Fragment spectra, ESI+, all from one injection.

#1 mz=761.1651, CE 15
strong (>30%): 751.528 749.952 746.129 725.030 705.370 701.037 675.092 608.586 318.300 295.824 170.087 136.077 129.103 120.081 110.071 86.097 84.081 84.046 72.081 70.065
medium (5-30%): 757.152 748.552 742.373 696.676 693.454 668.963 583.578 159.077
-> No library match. No confident formula. The spectrum may be mixed. tR 488 s.

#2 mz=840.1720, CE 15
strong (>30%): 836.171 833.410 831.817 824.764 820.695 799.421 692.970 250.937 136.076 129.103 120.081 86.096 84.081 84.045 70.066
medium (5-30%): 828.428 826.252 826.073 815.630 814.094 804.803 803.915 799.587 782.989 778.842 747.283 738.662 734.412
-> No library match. No confident formula. The spectrum may be mixed. tR 489 s.

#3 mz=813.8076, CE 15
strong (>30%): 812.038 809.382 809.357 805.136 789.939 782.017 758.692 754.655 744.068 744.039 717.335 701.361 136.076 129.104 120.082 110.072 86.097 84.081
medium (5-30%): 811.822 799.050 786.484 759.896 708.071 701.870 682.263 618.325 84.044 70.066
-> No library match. No confident formula. The spectrum may be mixed. tR 490 s.

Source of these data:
Mass spectrometer: Waters SYNAPT G2-S
